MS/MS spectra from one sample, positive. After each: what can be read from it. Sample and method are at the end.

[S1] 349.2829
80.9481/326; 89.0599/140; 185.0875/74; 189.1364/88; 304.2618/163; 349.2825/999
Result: Precursor loses CH3NO to 304.2618. Fragments with one fitting formula: 89.0599 C4H9O2+. Possible markers: 89.0599 (polyethylene glycol unit). tR 4.9 min.

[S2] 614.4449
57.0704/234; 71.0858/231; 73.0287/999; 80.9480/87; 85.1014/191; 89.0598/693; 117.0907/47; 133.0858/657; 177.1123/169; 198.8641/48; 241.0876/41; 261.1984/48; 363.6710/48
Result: Fragments with one fitting formula: 89.0598 C4H9O2+, 85.1014 C6H13+, 73.0287 C3H5O2+, 71.0858 C5H11+, 57.0704 C4H9+. Possible markers: 89.0598 (polyethylene glycol unit). Ranked ion formulas (unconfirmed): C30H64NO11+ 0.17. tR 5.0 min.

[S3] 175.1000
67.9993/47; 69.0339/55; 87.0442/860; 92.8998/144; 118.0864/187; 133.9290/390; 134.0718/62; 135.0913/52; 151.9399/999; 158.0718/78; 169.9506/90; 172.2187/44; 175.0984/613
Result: Not annotated. tR 5.0 min.

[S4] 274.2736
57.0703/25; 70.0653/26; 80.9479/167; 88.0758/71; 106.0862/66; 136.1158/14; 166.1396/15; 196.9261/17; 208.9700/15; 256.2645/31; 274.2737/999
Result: Composition C16H36NO2+; not identified further. Likely class: Fatty Acyls. tR 5.1 min.
Fragment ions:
- m/z 274.2737 precursor
- m/z 256.2645 C16H34NO+
- m/z 57.0703 C4H9+

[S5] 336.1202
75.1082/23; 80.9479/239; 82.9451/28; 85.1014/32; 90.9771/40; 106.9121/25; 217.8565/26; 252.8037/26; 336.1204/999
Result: Composition C18H19NNaO4+; not identified further. Another ion of the same compound would help confirm this. tR 5.1 min.

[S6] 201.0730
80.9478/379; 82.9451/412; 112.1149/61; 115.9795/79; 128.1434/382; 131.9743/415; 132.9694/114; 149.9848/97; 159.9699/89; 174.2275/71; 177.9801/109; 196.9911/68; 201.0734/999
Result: Reads as inorganic or metal-containing ion. tR 5.1 min.

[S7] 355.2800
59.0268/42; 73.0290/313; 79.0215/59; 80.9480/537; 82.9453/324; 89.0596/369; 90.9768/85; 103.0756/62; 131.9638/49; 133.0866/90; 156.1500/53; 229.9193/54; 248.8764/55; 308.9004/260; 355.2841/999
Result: Best ion formula, uncertain: C19H40NaO4+. Another ion of the same compound would help confirm this. tR 5.2 min.

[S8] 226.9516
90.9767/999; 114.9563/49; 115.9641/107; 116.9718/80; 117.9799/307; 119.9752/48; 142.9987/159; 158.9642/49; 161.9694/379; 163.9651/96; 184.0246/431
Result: Reads as inorganic or metal-containing ion. tR 5.2 min.

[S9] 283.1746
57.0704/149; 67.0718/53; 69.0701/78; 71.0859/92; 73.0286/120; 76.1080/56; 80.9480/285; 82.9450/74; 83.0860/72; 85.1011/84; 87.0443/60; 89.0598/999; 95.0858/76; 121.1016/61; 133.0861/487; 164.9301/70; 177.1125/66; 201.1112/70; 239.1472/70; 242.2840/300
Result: Likely Hexaethylene glycol, OCCOCCOCCOCCOCCOCCO (C12H26O7, [M+H]+). Likely class: Organooxygen compounds. tR 5.2 min.
Fragment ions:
- m/z 201.1112 C10H17O4+
- m/z 177.1125 C8H17O4+
- m/z 133.0861 C6H13O3+
- m/z 121.1016 C9H13+
- m/z 95.0858 C7H11+
- m/z 89.0598 C4H9O2+
- m/z 87.0443 C4H7O2+
- m/z 85.1011 C6H13+
- m/z 83.0860 C6H11+
- m/z 73.0286 C3H5O2+
- m/z 71.0859 C5H11+
- m/z 69.0701 C5H9+
- m/z 57.0704 C4H9+
Chance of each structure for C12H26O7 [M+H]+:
- Hexaethylene glycol, OCCOCCOCCOCCOCCOCCO 86%
- none of these 14%

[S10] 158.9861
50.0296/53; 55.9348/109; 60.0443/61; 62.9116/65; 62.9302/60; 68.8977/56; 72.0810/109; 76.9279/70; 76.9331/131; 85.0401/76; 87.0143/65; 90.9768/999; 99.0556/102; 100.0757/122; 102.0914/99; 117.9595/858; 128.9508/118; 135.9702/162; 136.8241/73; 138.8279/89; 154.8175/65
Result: Reads as inorganic or metal-containing ion. A better scan would help confirm this. tR 5.3 min.

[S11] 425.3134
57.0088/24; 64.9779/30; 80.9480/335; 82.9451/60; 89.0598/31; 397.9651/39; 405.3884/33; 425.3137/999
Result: Composition C25H42N2NaO2+; not identified further. Another ion of the same compound would help confirm this. tR 5.5 min.

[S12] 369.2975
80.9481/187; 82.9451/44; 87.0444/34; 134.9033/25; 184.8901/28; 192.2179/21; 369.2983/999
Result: Composition C20H42NaO4+; not identified further. Another ion of the same compound would help confirm this. tR 5.5 min.

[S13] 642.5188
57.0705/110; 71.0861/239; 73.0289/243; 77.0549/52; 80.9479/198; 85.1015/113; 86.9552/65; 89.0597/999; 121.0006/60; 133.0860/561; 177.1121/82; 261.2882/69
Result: [M+NH4]+ of C33H68O10; a weak lead is CCCCCCCCCCCCCCCOCCOCCOCCOCCOCCOCCOCCOCCOCCO or something close to it. Likely class: Organooxygen compounds. tR 5.6 min.
Fragment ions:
- m/z 177.1121 C8H17O4+
- m/z 133.0860 C6H13O3+
- m/z 89.0597 C4H9O2+
- m/z 85.1015 C6H13+
- m/z 73.0289 C3H5O2+
- m/z 71.0861 C5H11+
- m/z 57.0705 C4H9+
Chance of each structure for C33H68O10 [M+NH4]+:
- CCCCCCCCCCCCCCCOCCOCCOCCOCCOCCOCCOCCOCCOCCO 57%
- none of these 43%

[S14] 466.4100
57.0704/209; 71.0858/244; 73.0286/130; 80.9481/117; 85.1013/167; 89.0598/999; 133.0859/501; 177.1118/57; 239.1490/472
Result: [M+NH4]+ of C25H52O6; a weak lead is CCCCCCCCCCCCCCCOCCOCCOCCOCCOCCO or something close to it. tR 5.7 min.
Fragment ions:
- m/z 239.1490 C10H23O6+
- m/z 85.1013 C6H13+
- m/z 73.0286 C3H5O2+
- m/z 71.0858 C5H11+
- m/z 57.0704 C4H9+
Chance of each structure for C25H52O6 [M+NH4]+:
- CCCCCCCCCCCCCCCOCCOCCOCCOCCOCCO 36%
- none of these 64%

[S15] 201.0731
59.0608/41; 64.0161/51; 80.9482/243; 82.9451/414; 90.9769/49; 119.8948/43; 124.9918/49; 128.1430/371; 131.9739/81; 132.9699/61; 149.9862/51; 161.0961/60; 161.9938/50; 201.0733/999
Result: Reads as inorganic or metal-containing ion. A better scan would help confirm this. tR 5.7 min.

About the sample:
Mass spectrometer: Q Exactive
Preparation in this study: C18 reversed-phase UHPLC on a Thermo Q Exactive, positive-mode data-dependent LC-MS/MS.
Run details: run type: standard; material: standard mix; method: C18 reversed-phase UHPLC, Q Exactive, positive mode
Dataset: EMP 500 Metabolomics
MassIVE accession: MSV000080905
